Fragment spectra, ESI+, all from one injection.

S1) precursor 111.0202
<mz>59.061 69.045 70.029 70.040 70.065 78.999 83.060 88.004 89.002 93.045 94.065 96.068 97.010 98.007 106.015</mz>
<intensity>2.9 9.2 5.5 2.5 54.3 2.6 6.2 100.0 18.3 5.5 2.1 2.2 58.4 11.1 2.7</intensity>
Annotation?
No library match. No confident formula. RT 7.0 min.

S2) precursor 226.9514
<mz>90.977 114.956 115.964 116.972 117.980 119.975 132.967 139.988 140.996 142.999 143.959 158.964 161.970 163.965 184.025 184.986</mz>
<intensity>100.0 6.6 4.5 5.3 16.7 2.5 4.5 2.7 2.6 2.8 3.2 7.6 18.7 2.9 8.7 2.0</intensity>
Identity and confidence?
Reads as inorganic or metal-containing ion. Confidence 0.80. RT 7.0 min.

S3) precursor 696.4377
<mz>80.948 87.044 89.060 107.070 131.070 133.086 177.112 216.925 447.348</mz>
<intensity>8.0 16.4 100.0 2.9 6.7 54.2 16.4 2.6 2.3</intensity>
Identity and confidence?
[M+NH4]+ of C30H62O16, probably HO-PEG15-OH, OCCOCCOCCOCCOCCOCCOCCOCCOCCOCCOCCOCCOCCOCCOCCO. Likely class: Organooxygen compounds. Confidence 0.88. RT 7.0 min.
Peak assignments: 131.070 C6H11O3+; 89.060 C4H9O2+ from *CCOCCO; 87.044 C4H7O2+
Candidates for C30H62O16 [M+NH4]+, with the chance of each: HO-PEG15-OH, OCCOCCOCCOCCOCCOCCOCCOCCOCCOCCOCCOCCOCCOCCOCCO 0.88; none of these 0.12

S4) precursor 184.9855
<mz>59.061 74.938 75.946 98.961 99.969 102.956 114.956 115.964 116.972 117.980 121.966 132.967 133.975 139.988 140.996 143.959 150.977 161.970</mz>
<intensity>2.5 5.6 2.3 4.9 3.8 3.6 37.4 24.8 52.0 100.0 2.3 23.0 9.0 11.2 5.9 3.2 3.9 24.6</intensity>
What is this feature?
Reads as inorganic or metal-containing ion. Confidence 0.80. RT 7.1 min.

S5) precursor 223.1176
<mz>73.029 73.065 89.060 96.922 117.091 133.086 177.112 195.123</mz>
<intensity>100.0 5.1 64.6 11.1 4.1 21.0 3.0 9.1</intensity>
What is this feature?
[M+H]+ of C9H18O6; best candidate, uncertain: 2-[2-[2-(2-hydroxyethoxy)ethoxy]ethoxy]ethyl formate, O=COCCOCCOCCOCCO. Confidence 0.54. RT 7.1 min.
Peak assignments: 195.123 C8H19O5+ (loss of CO); 117.091 C6H13O2+ (loss of C3H6O4); 89.060 C4H9O2+ (loss of C5H10O4); 73.065 C4H9O+ (loss of C5H10O5); 73.029 C3H5O2+ (loss of C6H14O4)
Candidates for C9H18O6 [M+H]+, with the chance of each: 2-[2-[2-(2-hydroxyethoxy)ethoxy]ethoxy]ethyl formate, O=COCCOCCOCCOCCO 0.54; none of these 0.46

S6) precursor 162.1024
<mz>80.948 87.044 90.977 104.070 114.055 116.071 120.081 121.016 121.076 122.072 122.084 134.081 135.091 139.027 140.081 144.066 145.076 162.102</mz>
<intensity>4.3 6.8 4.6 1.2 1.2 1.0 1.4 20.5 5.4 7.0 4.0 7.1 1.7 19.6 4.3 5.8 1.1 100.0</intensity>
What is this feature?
Tentative composition C9H12N3+. This spectrum alone may not be enough to confirm it. RT 7.1 min.

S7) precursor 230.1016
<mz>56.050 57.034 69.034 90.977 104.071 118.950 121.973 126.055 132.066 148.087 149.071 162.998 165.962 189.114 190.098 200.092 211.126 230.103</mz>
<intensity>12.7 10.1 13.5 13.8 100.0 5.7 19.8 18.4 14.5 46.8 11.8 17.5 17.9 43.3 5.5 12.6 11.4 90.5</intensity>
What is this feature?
Tentative composition C10H16NO5+. This spectrum alone may not be enough to confirm it. RT 7.1 min.

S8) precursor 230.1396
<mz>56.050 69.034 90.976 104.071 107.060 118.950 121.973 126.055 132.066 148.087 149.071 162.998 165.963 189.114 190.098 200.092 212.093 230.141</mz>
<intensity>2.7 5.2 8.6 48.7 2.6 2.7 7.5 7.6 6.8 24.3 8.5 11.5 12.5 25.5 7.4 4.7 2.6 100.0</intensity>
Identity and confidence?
Tentative composition C12H16N5+. This scan alone may not settle the call. RT 7.1 min.

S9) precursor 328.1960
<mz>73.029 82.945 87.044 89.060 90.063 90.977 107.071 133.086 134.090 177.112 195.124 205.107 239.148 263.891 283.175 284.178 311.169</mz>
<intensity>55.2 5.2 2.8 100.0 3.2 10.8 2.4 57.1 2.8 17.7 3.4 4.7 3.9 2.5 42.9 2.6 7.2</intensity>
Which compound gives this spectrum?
[M+NH4]+ of C13H26O8, probably O=COCCOCCOCCOCCOCCOCCO. Likely class: Carboxylic acids and derivatives. Confidence 0.75. RT 7.1 min.
Peak assignments: 311.169 C13H27O8+ (loss of NH3); 283.175 C12H27O7+ (loss of CH3NO); 89.060 C4H9O2+ from *CCOCCO; 73.029 C3H5O2+
Candidates for C13H26O8 [M+NH4]+, with the chance of each: O=COCCOCCOCCOCCOCCOCCO 0.75; none of these 0.25

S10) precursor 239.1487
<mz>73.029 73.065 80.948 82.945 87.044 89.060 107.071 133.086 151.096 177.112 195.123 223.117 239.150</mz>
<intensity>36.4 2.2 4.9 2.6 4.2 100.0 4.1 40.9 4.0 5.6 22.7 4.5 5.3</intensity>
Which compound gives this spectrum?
[M+H]+ of C10H22O6, probably pentaethylene glycol, OCCOCCOCCOCCOCCO. Likely class: Organooxygen compounds. Confidence 0.88. RT 7.3 min.
Peak assignments: 239.150 C10H23O6+ (precursor); 223.117 C9H19O6+ (loss of CH4); 195.123 C8H19O5+ (loss of C2H4O); 107.071 C4H11O3+ from *OCCOCCO; 89.060 C4H9O2+ from *CCOCCO; 87.044 C4H7O2+ (loss of C6H16O4); 73.029 C3H5O2+ (loss of C7H18O4)
Candidates for C10H22O6 [M+H]+, with the chance of each: pentaethylene glycol, OCCOCCOCCOCCOCCO 0.88; none of these 0.12

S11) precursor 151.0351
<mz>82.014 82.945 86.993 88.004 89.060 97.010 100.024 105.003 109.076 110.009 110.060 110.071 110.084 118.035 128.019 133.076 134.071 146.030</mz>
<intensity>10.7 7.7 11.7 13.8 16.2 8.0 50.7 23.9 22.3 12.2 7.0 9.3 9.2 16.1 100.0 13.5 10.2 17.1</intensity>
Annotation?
Likely magnesium adduct ion: MgC5H7N2O2+. Confidence 0.81. RT 7.3 min.

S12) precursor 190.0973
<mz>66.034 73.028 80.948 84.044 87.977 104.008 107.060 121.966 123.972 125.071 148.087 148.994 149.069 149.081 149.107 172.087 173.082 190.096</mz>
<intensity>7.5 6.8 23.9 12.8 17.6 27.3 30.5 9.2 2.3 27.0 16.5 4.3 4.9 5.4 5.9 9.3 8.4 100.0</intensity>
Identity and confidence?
Tentative composition C10H12N3O+. RT 7.3 min.

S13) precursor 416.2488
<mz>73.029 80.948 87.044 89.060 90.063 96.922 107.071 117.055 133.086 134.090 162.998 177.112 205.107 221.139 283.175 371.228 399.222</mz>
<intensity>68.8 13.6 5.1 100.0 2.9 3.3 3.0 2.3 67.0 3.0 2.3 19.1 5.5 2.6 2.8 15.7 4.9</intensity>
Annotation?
C17H38NO10+; most likely C17H34O10 as [M+NH4]+. No structure assigned. Confidence 0.89. RT 7.3 min.
Peak assignments: 399.222 C17H35O10+ (loss of NH3); 371.228 C16H35O9+ (loss of CH3NO); 205.107 C9H17O5+; 89.060 C4H9O2+; 87.044 C4H7O2+; 73.029 C3H5O2+
Candidates for C17H34O10 [M+NH4]+, with the chance of each: O=COCCOCCOCCOCCOCCOCCOCCOCCO (in silico) 0.21; none of these 0.79

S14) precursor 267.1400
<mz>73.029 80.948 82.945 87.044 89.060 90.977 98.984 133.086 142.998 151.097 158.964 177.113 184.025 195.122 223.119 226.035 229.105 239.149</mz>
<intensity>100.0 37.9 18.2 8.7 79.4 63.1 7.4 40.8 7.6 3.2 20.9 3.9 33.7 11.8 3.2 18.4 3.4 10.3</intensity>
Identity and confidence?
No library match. No confident formula. Low-mass fragments fit 89.060 C4H9O2+, 87.044 C4H7O2+, 73.029 C3H5O2+. Commonly read as 89.060 (polyethylene glycol unit), though other structures fit. RT 7.3 min.

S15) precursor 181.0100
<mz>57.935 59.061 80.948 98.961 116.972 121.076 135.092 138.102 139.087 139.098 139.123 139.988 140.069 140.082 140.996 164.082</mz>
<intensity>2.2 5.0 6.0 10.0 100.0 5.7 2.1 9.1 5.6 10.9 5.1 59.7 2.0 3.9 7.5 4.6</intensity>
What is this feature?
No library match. No confident formula. RT 7.4 min.

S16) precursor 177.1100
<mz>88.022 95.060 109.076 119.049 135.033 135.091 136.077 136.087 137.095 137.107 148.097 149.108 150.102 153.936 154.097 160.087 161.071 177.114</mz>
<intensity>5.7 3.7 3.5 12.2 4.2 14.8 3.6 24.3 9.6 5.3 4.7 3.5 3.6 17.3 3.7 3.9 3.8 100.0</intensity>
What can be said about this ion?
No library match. No confident formula. Low-mass fragments fit 148.097 C6H14NO3+, 109.076 C6H9N2+, 95.060 C5H7N2+. RT 7.4 min.

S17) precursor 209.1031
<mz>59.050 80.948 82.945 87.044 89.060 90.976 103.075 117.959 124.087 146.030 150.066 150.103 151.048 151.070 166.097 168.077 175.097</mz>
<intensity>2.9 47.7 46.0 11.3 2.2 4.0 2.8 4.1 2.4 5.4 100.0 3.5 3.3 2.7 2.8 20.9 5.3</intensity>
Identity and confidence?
Tentative composition C9H13N4O2+. Confidence 0.63. RT 7.4 min.
Peak assignments: 168.077 C7H10N3O2+ (loss of C2H3N); 150.066 C7H8N3O+ (loss of C2H5NO); 87.044 C4H7O2+ (loss of C5H6N4)

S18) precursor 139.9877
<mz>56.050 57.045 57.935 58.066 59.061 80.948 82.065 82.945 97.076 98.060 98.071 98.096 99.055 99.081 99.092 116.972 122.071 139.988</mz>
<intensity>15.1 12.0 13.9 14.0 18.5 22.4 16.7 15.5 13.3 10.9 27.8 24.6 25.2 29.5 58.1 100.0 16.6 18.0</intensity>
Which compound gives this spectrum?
Reads as inorganic or metal-containing ion. This scan alone may not settle the call. Confidence 0.78. RT 7.4 min.

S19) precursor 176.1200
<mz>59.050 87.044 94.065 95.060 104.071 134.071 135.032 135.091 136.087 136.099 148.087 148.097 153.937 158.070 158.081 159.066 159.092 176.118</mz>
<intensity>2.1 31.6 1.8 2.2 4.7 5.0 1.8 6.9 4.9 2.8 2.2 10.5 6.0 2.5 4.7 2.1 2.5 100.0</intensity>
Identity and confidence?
C10H14N3+; most likely C10H13N3 as [M+H]+. No structure assigned. RT 7.4 min.

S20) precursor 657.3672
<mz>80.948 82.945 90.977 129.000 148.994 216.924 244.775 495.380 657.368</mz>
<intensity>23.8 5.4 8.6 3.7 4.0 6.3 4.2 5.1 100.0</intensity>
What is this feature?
Tentative composition C28H58NaO15+. Another ion of the same compound would help confirm this. RT 7.4 min.

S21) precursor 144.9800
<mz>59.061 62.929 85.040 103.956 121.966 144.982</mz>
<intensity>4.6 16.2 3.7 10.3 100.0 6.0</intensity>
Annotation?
Reads as inorganic or metal-containing ion. This scan alone may not settle the call. Confidence 0.78. RT 7.4 min.

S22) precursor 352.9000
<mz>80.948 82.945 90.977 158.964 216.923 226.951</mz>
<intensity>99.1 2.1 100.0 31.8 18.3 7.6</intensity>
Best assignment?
Reads as inorganic or metal-containing ion. Confidence 0.80. RT 7.4 min.

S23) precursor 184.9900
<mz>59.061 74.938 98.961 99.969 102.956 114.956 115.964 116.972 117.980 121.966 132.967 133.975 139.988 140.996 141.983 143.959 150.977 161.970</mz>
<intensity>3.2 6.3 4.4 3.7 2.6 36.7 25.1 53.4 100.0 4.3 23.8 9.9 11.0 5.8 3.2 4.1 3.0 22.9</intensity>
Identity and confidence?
Reads as inorganic or metal-containing ion. Confidence 0.80. RT 7.5 min.

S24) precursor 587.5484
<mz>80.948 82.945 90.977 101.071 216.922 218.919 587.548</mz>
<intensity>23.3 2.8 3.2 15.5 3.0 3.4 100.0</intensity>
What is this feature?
Reads as inorganic or metal-containing ion. Confidence 0.80. RT 7.5 min.

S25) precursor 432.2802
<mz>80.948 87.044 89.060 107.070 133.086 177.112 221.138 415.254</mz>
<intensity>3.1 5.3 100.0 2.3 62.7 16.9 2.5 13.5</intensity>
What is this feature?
[M+NH4]+ of C18H38O10, probably Nonaethylene glycol, OCCOCCOCCOCCOCCOCCOCCOCCOCCO. Likely class: Organooxygen compounds. Confidence 0.88. RT 7.5 min.
Peak assignments: 415.254 C18H39O10+ (loss of NH3); 89.060 C4H9O2+ from *CCOCCO; 87.044 C4H7O2+
Candidates for C18H38O10 [M+NH4]+, with the chance of each: Nonaethylene glycol, OCCOCCOCCOCCOCCOCCOCCOCCOCCO 0.88; none of these 0.12

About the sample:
Source given for the study: environmental samples
Acquired on: Q Exactive
Preparation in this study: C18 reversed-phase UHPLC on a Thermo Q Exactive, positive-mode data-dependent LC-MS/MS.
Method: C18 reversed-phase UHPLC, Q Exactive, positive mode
Study: EMP 500 Metabolomics
MassIVE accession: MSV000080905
